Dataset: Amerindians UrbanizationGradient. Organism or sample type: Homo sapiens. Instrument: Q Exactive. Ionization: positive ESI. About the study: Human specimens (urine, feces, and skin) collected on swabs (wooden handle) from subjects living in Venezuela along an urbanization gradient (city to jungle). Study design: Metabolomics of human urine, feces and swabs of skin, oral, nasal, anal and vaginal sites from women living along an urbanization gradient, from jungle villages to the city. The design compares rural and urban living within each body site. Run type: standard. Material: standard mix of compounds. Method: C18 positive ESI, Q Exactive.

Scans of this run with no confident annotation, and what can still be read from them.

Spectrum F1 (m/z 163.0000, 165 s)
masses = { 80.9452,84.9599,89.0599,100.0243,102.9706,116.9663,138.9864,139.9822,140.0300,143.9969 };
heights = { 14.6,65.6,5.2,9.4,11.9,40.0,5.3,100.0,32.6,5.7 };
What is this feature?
Reads as inorganic or metal-containing ion. Confidence 0.80.

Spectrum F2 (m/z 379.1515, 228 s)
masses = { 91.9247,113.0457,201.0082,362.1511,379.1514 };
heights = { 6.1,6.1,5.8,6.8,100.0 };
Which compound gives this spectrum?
Tentative composition C18H28KO6+. This ion alone may not settle the call.

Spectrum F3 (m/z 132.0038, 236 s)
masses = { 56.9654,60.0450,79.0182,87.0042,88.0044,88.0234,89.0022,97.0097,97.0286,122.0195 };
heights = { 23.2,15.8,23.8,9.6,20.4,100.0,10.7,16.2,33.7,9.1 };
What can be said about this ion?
Formula: undetermined. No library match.

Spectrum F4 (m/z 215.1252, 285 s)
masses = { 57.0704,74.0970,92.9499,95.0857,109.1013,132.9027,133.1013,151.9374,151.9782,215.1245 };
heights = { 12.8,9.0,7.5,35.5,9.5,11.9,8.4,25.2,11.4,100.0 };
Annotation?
By mass alone: 57.0704 C4H9+. Formula: undetermined. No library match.

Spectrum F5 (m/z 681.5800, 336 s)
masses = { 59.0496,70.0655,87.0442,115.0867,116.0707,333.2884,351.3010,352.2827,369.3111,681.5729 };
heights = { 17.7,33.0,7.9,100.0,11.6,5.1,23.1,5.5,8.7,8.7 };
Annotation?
Tentatively CCCCCCCCCCCCCC(CC(=O)NC(CCCN)C(=O)O)OC(=O)CC(O)CCCCCCCC1CC1CCCCCC or a related isomer (C40H76N2O6, [M+H]+). Class: Carboxylic acids and derivatives. Confidence 0.52.
Annotated peaks: 681.5729 precursor; 369.3111 C21H41N2O3+; 351.3010 C21H39N2O2+; 116.0707 C5H10NO2+; 115.0867 C5H11N2O+; 87.0442 C4H7O2+; 70.0655 C4H8N+; 59.0496 C3H7O+
Ranked candidates for C40H76N2O6 [M+H]+: CCCCCCCCCCCCCC(CC(=O)NC(CCCN)C(=O)O)OC(=O)C(O)CCCCCCCCC1CC1CCCCCC, p=0.30; CCCCCCCCCCCCCC(CC(=O)NC(CCCN)C(=O)O)OC(=O)CC(O)CCCCCCCC1CC1CCCCCC, p=0.30; none of these, p=0.40

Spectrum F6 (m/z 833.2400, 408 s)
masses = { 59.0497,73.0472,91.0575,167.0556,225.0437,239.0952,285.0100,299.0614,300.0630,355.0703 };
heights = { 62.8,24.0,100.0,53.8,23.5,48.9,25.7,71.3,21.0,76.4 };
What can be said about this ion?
Reads as siloxane background ion. Confidence 0.95.

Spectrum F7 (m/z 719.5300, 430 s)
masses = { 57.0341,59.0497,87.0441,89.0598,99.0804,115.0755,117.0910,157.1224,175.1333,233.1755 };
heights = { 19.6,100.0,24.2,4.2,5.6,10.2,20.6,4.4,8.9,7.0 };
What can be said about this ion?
By mass alone: 87.0441 C4H7O2+, 59.0497 C3H7O+, 57.0341 C3H5O+. Formula candidates: C39H75O11+ 0.37. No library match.

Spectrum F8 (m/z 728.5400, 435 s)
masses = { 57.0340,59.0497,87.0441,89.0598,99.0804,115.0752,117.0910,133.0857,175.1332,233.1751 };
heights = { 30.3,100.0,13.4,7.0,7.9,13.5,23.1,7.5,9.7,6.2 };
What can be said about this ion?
By mass alone: 89.0598 C4H9O2+, 87.0441 C4H7O2+, 59.0497 C3H7O+, 57.0340 C3H5O+. Formula: undetermined. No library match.
